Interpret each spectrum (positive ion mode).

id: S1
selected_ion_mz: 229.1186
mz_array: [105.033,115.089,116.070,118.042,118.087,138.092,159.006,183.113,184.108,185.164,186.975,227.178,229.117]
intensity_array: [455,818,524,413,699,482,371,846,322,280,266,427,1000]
label: ["C7H5O+",null,"C5H10NO2+",null,"C5H12NO2+","C8H12NO+",null,"C9H15N2O2+",null,null,null,null,"C10H17N2O4+ (precursor)"]
Result: [M+H]+ of C10H16N2O4; a weak lead is Pyroglutamylvaline, CC(C)C(NC(=O)C1CCC(=O)N1)C(=O)O or something close to it. This scan alone may not settle the call. Confidence 0.53. Observed at 1.6 min.
Structure candidates for C10H16N2O4 [M+H]+, most likely first: Pyroglutamylvaline, CC(C)C(NC(=O)C1CCC(=O)N1)C(=O)O 53%; other 47%

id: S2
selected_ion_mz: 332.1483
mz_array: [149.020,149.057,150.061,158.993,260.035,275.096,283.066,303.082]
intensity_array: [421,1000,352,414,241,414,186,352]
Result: Ion formula probably C18H22NO5+. This scan alone may not settle the call. Some main peaks are unassigned, so the spectrum may be mixed. Observed at 1.6 min.

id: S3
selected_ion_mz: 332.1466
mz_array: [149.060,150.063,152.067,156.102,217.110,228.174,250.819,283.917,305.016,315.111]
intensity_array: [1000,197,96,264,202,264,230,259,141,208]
label: ["C9H9O2+",null,null,"C8H14NO2+",null,null,null,null,null,null]
Result: Ion formula probably C18H22NO5+. This scan alone may not settle the call. Confidence 0.81. Observed at 1.9 min.

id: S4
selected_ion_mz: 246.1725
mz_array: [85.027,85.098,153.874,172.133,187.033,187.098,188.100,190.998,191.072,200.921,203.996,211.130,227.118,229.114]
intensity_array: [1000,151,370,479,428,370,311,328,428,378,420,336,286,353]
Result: Ion formula probably C12H24NO4+. This scan alone may not settle the call. Some main peaks are unassigned, so the spectrum may be mixed. Observed at 2.0 min.

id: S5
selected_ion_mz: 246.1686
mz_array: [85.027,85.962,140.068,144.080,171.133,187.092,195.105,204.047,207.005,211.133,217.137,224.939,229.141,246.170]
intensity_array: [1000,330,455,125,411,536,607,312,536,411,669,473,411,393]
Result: Ion formula probably C12H24NO4+. This scan alone may not settle the call. Some main peaks are unassigned, so the spectrum may be mixed. Observed at 2.0 min.

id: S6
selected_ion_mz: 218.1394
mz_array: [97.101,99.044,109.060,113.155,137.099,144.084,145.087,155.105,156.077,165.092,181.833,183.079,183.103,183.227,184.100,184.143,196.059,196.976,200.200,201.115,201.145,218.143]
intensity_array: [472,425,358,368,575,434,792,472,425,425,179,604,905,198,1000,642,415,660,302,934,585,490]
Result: Ion formula probably C10H20NO4+. Observed at 2.0 min.

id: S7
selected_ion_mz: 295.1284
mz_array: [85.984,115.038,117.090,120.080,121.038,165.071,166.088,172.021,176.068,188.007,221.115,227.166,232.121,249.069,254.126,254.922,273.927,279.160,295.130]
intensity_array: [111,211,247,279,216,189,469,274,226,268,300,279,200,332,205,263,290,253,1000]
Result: The ion is C14H19N2O5+. This scan alone may not settle the call. Observed at 2.0 min.

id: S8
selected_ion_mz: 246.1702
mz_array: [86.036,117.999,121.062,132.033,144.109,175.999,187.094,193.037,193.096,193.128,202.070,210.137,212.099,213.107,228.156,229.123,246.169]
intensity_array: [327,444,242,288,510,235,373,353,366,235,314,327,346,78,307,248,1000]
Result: Ion formula probably C12H24NO4+. This scan alone may not settle the call. Some main peaks are unassigned, so the spectrum may be mixed. Observed at 2.0 min.

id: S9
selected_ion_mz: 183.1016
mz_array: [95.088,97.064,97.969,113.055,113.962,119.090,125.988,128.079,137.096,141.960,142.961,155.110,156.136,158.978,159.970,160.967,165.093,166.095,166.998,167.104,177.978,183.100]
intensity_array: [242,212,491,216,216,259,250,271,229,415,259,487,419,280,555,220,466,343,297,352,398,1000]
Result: The ion is C10H15O3+. This scan alone may not settle the call. Some main peaks are unassigned, so the spectrum may be mixed. Observed at 2.1 min.

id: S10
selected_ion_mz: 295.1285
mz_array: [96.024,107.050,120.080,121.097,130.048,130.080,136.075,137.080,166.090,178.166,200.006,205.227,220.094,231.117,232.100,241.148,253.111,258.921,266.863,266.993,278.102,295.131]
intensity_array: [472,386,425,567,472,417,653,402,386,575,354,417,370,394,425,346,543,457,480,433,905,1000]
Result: Ion C14H19N2O5+, likely [M+H]+ of C14H18N2O5; structure open. Some main peaks are unassigned, so the spectrum may be mixed. Observed at 2.1 min.

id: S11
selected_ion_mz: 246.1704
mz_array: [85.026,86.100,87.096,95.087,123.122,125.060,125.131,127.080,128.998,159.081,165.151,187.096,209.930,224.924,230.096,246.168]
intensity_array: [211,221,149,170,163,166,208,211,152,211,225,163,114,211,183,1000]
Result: Ion formula probably C12H24NO4+. This scan alone may not settle the call. Some main peaks are unassigned, so the spectrum may be mixed. Observed at 2.1 min.

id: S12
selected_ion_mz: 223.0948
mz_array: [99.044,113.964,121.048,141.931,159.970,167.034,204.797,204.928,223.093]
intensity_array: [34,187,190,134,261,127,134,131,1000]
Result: The ion is C10H16NaO4+. This ion alone may not settle the call. Observed at 2.1 min.

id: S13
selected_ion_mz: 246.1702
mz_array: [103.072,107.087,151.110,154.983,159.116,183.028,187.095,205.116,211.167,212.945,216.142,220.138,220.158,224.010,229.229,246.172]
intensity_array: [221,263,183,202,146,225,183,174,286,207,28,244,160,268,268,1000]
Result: Precursor loses C3H9N to 187.095. Observed at 2.1 min.

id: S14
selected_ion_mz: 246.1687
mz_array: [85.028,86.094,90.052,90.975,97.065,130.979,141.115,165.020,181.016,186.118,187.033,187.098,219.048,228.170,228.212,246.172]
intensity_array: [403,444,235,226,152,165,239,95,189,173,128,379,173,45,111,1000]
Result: Ion formula probably C12H24NO4+. This scan alone may not settle the call. Observed at 2.1 min.

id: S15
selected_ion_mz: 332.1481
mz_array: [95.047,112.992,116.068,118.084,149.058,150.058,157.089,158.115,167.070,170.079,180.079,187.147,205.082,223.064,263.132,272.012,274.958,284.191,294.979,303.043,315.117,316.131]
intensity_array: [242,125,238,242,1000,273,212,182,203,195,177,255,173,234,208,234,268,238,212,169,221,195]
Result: Ion formula probably C18H22NO5+. This scan alone may not settle the call. Some main peaks are unassigned, so the spectrum may be mixed. Observed at 2.1 min.

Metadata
Organism: Homo sapiens
Mass spectrometer: maXis
Study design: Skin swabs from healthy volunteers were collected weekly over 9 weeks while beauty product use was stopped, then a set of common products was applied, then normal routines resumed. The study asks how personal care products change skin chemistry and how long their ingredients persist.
Clinical group: healthy
Material: skin swab, Foot
Time: week 5.5
Treatment: common beauty products applied
Method: C18 positive ESI, maXis Q-TOF
Title: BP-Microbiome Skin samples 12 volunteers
